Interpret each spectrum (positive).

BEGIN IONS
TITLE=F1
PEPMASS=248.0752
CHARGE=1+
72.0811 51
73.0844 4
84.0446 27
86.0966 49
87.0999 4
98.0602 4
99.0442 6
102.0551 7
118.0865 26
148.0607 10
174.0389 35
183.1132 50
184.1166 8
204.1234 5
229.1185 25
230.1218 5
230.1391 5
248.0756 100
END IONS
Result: Fragments with one fitting formula: 148.0607 C5H10NO4+, 118.0865 C5H12NO2+, 102.0551 C4H8NO2+, 99.0442 C5H7O2+, 98.0602 C5H8NO+, 86.0966 C5H12N+, 84.0446 C4H6NO+, 72.0811 C4H10N+. Commonly read as 86.0966 (leucine or isoleucine immonium), 84.0446 (glutamate or glutamine fragment), though other structures fit. It comes off at 22 s.

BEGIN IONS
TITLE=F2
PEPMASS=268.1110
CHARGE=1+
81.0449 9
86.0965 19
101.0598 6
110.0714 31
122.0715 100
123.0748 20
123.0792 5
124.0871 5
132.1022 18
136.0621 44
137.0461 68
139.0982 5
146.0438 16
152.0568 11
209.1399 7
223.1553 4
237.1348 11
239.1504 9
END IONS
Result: Fragments with one fitting formula: 124.0871 C6H10N3+, 122.0715 C6H8N3+, 110.0714 C5H8N3+, 101.0598 C5H9O2+, 86.0965 C5H12N+, 81.0449 C4H5N2+. Commonly read as 110.0714 (histidine immonium), 86.0965 (leucine or isoleucine immonium), though other structures fit. It comes off at 20 s.

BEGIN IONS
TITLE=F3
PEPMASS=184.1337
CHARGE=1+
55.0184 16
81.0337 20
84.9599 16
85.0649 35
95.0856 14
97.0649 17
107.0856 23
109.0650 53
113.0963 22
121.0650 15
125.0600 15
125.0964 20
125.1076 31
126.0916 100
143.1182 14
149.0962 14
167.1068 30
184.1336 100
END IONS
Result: Ion formula probably C10H18NO2+. It comes off at 46 s.
Assigned peaks: 55.0184 C3H3O+; 81.0337 C5H5O+; 85.0649 C5H9O+ loss of C5H9NO; 95.0856 C7H11+ loss of C3H7NO2; 97.0649 C6H9O+ loss of C4H9NO; 107.0856 C8H11+ loss of C2H7NO2; 109.0650 C7H9O+ loss of C3H9NO; 113.0963 C7H13O+ loss of C3H5NO; 121.0650 C8H9O+ loss of C2H9NO; 125.0600 C7H9O2+ loss of C3H9N; 125.0964 C8H13O+ loss of C2H5NO; 126.0916 C7H12NO+ loss of C3H6O; 149.0962 C10H13O+ loss of H2O + NH3; 167.1068 C10H15O2+ loss of NH3; 184.1336 C10H18NO2+ precursor

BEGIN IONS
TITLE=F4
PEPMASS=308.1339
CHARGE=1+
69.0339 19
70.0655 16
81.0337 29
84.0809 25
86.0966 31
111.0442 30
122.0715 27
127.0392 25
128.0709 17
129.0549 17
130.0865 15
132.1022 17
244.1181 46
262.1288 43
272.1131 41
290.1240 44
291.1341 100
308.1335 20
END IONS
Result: Ion formula probably C12H22NO8+. It comes off at 26 s.
Assigned peaks: 69.0339 C4H5O+; 70.0655 C4H8N+; 81.0337 C5H5O+; 84.0809 C5H10N+; 86.0966 C5H12N+; 111.0442 C6H7O2+; 127.0392 C6H7O3+; 128.0709 C6H10NO2+; 129.0549 C6H9O3+; 130.0865 C6H12NO2+; 132.1022 C6H14NO2+; 244.1181 C11H18NO5+ loss of CH2O2 + H2O; 262.1288 C11H20NO6+ loss of CH2O2; 272.1131 C12H18NO6+ loss of 2 H2O; 290.1240 C12H20NO7+ loss of H2O; 308.1335 C12H22NO8+ precursor

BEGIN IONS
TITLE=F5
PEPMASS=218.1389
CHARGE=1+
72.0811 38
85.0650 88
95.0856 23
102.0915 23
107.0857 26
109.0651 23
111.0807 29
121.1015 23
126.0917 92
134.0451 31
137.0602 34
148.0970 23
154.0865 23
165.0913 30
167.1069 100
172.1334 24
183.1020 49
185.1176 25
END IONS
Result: The ion is C10H20NO4+. It comes off at 91 s.
Assigned peaks: 72.0811 C4H10N+; 85.0650 C5H9O+; 95.0856 C7H11+; 102.0915 C5H12NO+; 107.0857 C8H11+; 109.0651 C7H9O+; 111.0807 C7H11O+; 121.1015 C9H13+ loss of CH7NO4; 126.0917 C7H12NO+ loss of C3H8O3; 134.0451 C4H8NO4+ loss of C6H12; 137.0602 C8H9O2+ loss of C2H11NO2; 148.0970 C6H14NO3+ loss of C4H6O; 154.0865 C8H12NO2+ loss of C2H8O2; 165.0913 C10H13O2+ loss of 2 H2O + NH3; 172.1334 C9H18NO2+ loss of CH2O2; 183.1020 C10H15O3+ loss of H2O + NH3

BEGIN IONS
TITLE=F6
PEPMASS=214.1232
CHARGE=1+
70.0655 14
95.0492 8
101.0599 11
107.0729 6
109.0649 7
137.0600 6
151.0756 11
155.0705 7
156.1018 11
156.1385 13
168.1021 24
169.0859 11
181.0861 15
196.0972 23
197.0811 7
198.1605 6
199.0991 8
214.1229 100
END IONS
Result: Fragments with one fitting formula: 109.0649 C7H9O+, 95.0492 C6H7O+, 70.0655 C4H8N+. Commonly read as 70.0655 (proline immonium), though other structures fit. It comes off at 84 s.

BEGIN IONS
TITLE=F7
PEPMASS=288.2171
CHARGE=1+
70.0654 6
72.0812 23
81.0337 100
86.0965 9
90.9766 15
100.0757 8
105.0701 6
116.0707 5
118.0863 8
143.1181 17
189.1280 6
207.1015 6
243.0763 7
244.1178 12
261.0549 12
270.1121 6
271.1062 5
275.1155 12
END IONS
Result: Ion formula probably C15H30NO4+. It comes off at 73 s.
Assigned peaks: 70.0654 C4H8N+; 72.0812 C4H10N+; 81.0337 C5H5O+; 86.0965 C5H12N+; 100.0757 C5H10NO+; 105.0701 C8H9+; 116.0707 C5H10NO2+; 118.0863 C5H12NO2+; 189.1280 C13H17O+ loss of C2H13NO3

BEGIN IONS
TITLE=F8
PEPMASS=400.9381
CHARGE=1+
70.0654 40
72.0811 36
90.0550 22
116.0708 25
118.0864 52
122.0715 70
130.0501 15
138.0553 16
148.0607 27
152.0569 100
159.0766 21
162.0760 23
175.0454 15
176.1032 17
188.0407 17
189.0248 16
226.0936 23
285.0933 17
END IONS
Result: Fragments with one fitting formula: 159.0766 C6H11N2O3+, 148.0607 C5H10NO4+, 138.0553 C7H8NO2+, 130.0501 C5H8NO3+, 122.0715 C6H8N3+, 118.0864 C5H12NO2+, 116.0708 C5H10NO2+, 90.0550 C3H8NO2+, 72.0811 C4H10N+, 70.0654 C4H8N+. Commonly read as 70.0654 (proline immonium), though other structures fit. It comes off at 15 s.

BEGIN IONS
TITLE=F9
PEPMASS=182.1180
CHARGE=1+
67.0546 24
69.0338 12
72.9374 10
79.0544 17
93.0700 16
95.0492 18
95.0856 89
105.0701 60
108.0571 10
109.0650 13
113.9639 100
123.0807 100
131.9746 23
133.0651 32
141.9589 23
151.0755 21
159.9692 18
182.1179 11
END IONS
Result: Precursor loses CH5N to 151.0755. Fragments with one fitting formula: 123.0807 C8H11O+, 109.0650 C7H9O+, 105.0701 C8H9+, 95.0856 C7H11+, 95.0492 C6H7O+, 93.0700 C7H9+, 79.0544 C6H7+, 69.0338 C4H5O+, 67.0546 C5H7+. It comes off at 69 s.

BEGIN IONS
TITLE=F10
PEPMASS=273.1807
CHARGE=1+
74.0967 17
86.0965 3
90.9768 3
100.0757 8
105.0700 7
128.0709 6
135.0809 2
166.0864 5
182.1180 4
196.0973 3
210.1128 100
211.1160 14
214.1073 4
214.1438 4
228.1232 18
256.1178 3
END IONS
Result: Ion formula probably C13H25N2O4+. It comes off at 105 s.
Assigned peaks: 74.0967 C4H12N+; 100.0757 C5H10NO+; 105.0700 C8H9+; 128.0709 C6H10NO2+; 182.1180 C10H16NO2+ loss of C3H9NO2; 210.1128 C11H16NO3+ loss of C2H9NO; 228.1232 C11H18NO4+ loss of C2H7N

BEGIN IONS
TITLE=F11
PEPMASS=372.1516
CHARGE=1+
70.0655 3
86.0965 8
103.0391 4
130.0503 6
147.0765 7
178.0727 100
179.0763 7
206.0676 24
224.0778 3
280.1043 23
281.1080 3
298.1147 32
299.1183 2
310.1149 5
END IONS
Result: Tentative formulas, best first: C14H22N5O7+ (score 0.32, explains 85%). Fragments with one fitting formula: 147.0765 C5H11N2O3+, 130.0503 C5H8NO3+, 86.0965 C5H12N+. It comes off at 79 s.

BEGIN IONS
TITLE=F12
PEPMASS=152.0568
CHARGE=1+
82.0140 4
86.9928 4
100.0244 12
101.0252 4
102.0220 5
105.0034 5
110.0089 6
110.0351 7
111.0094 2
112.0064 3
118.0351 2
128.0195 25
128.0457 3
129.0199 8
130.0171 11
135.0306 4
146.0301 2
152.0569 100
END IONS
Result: The ion is C5H6N5O+. It comes off at 29 s.

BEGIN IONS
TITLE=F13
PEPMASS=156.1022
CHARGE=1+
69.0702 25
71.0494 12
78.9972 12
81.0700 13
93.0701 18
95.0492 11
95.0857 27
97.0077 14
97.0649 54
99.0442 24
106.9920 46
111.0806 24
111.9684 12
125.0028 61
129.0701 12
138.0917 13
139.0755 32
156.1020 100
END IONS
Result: Ion C8H14NO2+, likely [M+H]+ of C8H13NO2; structure open. It comes off at 109 s.
Assigned peaks: 69.0702 C5H9+ loss of C3H5NO2; 71.0494 C4H7O+ loss of C4H7NO; 81.0700 C6H9+ loss of C2H5NO2; 93.0701 C7H9+ loss of CH5NO2; 95.0492 C6H7O+ loss of C2H7NO; 95.0857 C7H11+ loss of CH3NO2; 97.0649 C6H9O+ loss of C2H5NO; 99.0442 C5H7O2+ loss of C3H7N; 111.0806 C7H11O+ loss of CH3NO; 138.0917 C8H12NO+ loss of H2O; 139.0755 C8H11O2+ loss of NH3; 156.1020 C8H14NO2+ precursor

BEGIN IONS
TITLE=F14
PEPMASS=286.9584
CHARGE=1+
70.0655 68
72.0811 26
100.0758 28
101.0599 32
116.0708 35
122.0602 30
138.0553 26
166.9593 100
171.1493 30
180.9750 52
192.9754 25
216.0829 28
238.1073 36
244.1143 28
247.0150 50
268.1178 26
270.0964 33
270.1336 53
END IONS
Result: Fragments with one fitting formula: 72.0811 C4H10N+, 70.0655 C4H8N+. Commonly read as 70.0655 (proline immonium), though other structures fit. It comes off at 15 s.

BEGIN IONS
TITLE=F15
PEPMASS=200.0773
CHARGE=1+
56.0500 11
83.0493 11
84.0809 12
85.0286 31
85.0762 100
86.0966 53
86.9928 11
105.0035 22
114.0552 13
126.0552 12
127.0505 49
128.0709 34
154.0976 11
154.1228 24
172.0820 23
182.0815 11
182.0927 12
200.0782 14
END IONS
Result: Precursor loses CO to 172.0820. Fragments with one fitting formula: 127.0505 C5H7N2O2+. It comes off at 24 s.

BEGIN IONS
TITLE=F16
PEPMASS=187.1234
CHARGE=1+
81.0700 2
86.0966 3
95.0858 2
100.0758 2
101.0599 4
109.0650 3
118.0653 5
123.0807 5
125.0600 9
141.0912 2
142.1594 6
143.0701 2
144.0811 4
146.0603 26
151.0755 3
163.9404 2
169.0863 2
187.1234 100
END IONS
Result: Ion formula probably C12H15N2+. It comes off at 75 s.

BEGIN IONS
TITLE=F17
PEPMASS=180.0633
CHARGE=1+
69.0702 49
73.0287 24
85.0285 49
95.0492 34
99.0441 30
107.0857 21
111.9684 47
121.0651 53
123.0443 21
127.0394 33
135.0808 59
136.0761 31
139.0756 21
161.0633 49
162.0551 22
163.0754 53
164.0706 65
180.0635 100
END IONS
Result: Fragments with one fitting formula: 127.0394 C6H7O3+, 99.0441 C5H7O2+, 95.0492 C6H7O+, 85.0285 C4H5O2+, 73.0287 C3H5O2+, 69.0702 C5H9+. It comes off at 55 s.

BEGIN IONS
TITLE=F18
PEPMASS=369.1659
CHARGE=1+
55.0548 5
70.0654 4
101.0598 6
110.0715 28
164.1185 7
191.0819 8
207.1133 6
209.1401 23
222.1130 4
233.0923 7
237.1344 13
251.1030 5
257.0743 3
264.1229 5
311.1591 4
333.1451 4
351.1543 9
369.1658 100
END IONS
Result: Precursor loses 2 H2O to 333.1451, C6H10O5 to 207.1133. Fragments with one fitting formula: 164.1185 C9H14N3+, 110.0715 C5H8N3+, 101.0598 C5H9O2+, 70.0654 C4H8N+, 55.0548 C4H7+. Commonly read as 110.0715 (histidine immonium), though other structures fit. It comes off at 51 s.

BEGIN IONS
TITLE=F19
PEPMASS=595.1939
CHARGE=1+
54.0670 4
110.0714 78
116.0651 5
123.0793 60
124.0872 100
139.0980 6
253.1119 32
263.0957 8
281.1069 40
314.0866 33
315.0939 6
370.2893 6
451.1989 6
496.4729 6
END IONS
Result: Fragments with one fitting formula: 139.0980 C6H11N4+, 124.0872 C6H10N3+, 110.0714 C5H8N3+. Commonly read as 110.0714 (histidine immonium), though other structures fit. It comes off at 98 s.

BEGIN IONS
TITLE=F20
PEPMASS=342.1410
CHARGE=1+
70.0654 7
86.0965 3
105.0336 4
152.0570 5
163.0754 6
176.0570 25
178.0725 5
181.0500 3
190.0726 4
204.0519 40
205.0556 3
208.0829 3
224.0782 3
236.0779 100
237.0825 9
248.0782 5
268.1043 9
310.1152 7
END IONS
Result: Fragments with one fitting formula: 70.0654 C4H8N+. It comes off at 88 s.

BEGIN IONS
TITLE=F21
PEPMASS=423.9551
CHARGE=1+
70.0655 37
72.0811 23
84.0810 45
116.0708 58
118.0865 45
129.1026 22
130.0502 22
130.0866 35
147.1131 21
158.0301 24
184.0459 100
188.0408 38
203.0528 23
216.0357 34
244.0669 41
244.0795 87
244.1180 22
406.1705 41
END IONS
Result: Fragments with one fitting formula: 147.1131 C6H15N2O2+, 130.0866 C6H12NO2+, 130.0502 C5H8NO3+, 129.1026 C6H13N2O+, 118.0865 C5H12NO2+, 116.0708 C5H10NO2+, 84.0810 C5H10N+, 72.0811 C4H10N+, 70.0655 C4H8N+. Commonly read as 84.0810 (lysine or pipecolate immonium), 70.0655 (proline immonium), though other structures fit. It comes off at 15 s.

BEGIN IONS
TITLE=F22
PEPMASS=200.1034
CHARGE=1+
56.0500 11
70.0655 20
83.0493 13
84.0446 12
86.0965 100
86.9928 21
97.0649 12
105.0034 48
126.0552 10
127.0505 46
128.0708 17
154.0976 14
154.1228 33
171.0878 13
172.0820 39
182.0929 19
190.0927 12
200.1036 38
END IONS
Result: Ion formula probably C8H14N3O3+. This scan alone may not settle the call. It comes off at 21 s.
Assigned peaks: 56.0500 C3H6N+; 70.0655 C4H8N+; 83.0493 C5H7O+; 84.0446 C4H6NO+; 86.0965 C5H12N+; 97.0649 C6H9O+; 126.0552 C6H8NO2+ loss of C2H6N2O; 127.0505 C5H7N2O2+ loss of C3H7NO; 128.0708 C6H10NO2+ loss of C2H4N2O; 154.0976 C7H12N3O+ loss of CH2O2; 182.0929 C8H12N3O2+ loss of H2O; 200.1036 C8H14N3O3+ precursor

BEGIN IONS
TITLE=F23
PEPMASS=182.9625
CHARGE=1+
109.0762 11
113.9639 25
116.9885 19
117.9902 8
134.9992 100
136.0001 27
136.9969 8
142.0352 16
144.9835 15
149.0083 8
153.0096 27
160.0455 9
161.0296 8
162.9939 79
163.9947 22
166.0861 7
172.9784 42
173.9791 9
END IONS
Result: No annotation. It comes off at 13 s.

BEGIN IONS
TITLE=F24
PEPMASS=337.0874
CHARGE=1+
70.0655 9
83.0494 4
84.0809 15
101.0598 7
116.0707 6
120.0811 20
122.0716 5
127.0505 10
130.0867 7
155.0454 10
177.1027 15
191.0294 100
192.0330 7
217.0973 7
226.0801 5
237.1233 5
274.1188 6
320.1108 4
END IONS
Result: Precursor loses C6H10O4 to 191.0294. Fragments with one fitting formula: 155.0454 C6H7N2O3+, 130.0867 C6H12NO2+, 127.0505 C5H7N2O2+, 120.0811 C8H10N+, 116.0707 C5H10NO2+, 101.0598 C5H9O2+, 84.0809 C5H10N+, 70.0655 C4H8N+. Commonly read as 120.0811 (phenylalanine immonium), though other structures fit. It comes off at 57 s.

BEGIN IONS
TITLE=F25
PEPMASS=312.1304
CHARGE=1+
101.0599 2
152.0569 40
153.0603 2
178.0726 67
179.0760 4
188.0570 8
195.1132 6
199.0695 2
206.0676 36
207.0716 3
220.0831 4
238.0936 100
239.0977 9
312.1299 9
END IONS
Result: Ion C12H18N5O5+, likely [M+H]+ of C12H17N5O5; structure open. Likely class: Imidazopyrimidines. It comes off at 46 s.
Assigned peaks: 152.0569 C5H6N5O+; 178.0726 C7H8N5O+; 195.1132 C10H15N2O2+; 206.0676 C8H8N5O2+; 220.0831 C9H10N5O2+ loss of C3H8O3; 238.0936 C9H12N5O3+ loss of C3H6O2; 312.1299 C12H18N5O5+ precursor

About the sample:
Organism: Homo sapiens
MS platform: Q Exactive
Study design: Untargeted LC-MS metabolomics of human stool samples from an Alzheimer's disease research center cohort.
Sample: material: stool
Data set: U19 Stanford ADRC Samples
Accession: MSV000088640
